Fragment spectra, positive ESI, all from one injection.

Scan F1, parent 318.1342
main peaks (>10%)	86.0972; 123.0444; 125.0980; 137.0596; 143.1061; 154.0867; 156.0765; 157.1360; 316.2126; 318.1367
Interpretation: Small ions: 86.0972 C5H12N+. Formula: undetermined. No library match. Eluted at 2.5 min.

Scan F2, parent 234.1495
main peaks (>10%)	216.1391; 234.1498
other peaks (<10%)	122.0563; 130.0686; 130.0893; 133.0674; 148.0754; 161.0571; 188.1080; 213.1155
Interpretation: Precursor loses H2O to 216.1391, C2H6O to 188.1080. Best ion formula, uncertain: C14H20NO2+. Eluted at 2.5 min.

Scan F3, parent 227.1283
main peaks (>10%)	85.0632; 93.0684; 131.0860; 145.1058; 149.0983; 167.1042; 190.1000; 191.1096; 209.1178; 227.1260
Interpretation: Precursor loses H2O to 209.1178. Formula: undetermined. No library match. Eluted at 2.6 min.

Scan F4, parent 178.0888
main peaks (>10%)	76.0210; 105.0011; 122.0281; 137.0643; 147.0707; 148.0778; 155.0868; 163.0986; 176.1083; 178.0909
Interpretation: Precursor loses CH2O to 148.0778. C7H16NO2S+; most likely C7H15NO2S as [M+H]+. No structure assigned. A better scan would help confirm this. Confidence 0.78. Eluted at 2.6 min.

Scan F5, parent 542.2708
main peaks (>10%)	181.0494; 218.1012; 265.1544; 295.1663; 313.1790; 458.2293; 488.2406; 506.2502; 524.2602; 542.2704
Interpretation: Precursor loses H2O to 524.2602, 2 H2O to 506.2502, 3 H2O to 488.2406. Candidate ion formulas, none certain: C28H41NNaO8+ 0.48; C25H40N3O10+ 0.17. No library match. Eluted at 2.6 min.

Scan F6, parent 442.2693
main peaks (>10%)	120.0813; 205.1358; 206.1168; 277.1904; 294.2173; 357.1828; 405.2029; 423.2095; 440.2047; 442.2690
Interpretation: C25H36N3O4+; most likely C25H35N3O4 as [M+H]+. No structure assigned. A better scan would help confirm this. Confidence 0.81. Eluted at 2.6 min.
Possible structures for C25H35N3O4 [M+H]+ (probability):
  0.10 NCCCCN(CCCNC(=O)CCc1ccc(O)cc1)C(=O)CCc1ccc(O)cc1 (in silico)
  0.04 O=C(CCc1ccc(O)cc1)NCCCCNCCCNC(=O)CCc1ccc(O)cc1 (in silico)
  0.86 none of these

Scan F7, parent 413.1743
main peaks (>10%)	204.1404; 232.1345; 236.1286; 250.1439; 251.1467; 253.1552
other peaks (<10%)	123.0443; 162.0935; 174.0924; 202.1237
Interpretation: Best ion formula, uncertain: C19H29N2O6S+. Confidence 0.53. Eluted at 2.6 min.

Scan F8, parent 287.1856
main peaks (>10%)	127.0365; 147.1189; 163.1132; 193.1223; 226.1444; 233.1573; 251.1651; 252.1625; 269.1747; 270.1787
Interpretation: Precursor loses H2O to 269.1747, 2 H2O to 251.1651. C15H27O5+; most likely C15H26O5 as [M+H]+. No structure assigned. Confidence 0.83. Eluted at 2.6 min.

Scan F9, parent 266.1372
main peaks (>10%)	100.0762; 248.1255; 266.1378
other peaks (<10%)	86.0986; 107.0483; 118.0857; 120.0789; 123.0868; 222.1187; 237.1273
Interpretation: Precursor loses H2O to 248.1255, C6H10O4 to 120.0789. The ion is C14H20NO4+. A better scan would help confirm this. Eluted at 2.7 min.

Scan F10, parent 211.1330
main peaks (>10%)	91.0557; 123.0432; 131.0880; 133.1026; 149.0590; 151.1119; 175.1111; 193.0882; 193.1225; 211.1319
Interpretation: Precursor loses H2O to 193.1225, 2 H2O to 175.1111, C2H4O2 to 151.1119. The ion is C12H19O3+. Eluted at 2.7 min.

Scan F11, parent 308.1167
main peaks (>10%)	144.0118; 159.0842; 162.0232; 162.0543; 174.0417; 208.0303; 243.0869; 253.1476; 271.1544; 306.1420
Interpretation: Formula: undetermined. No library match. Eluted at 2.7 min.

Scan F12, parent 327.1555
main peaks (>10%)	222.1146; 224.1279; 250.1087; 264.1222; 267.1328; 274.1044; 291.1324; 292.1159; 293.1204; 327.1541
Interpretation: Precursor loses C2H4O2 to 267.1328. Best ion formula, uncertain: C15H23N2O6+. A better scan would help confirm this. Confidence 0.78. Eluted at 2.7 min.

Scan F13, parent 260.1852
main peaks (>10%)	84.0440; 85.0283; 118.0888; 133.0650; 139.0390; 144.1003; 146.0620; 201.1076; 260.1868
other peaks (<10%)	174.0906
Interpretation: Best ion formula, uncertain: C13H26NO4+. Eluted at 2.7 min.

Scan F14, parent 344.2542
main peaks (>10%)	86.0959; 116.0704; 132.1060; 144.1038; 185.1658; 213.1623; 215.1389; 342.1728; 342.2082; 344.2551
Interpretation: Best ion formula, uncertain: C17H34N3O4+. Eluted at 2.8 min.

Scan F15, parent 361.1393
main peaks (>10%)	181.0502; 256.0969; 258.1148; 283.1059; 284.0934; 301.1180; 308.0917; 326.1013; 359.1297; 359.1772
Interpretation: Precursor loses H2O + NH3 to 326.1013, C2H4O2 to 301.1180. Best ion formula, uncertain: C18H21N2O6+. A better scan would help confirm this. Confidence 0.81. Eluted at 2.8 min.

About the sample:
Sample origin: Mus musculus
Instrument: maXis
Preparation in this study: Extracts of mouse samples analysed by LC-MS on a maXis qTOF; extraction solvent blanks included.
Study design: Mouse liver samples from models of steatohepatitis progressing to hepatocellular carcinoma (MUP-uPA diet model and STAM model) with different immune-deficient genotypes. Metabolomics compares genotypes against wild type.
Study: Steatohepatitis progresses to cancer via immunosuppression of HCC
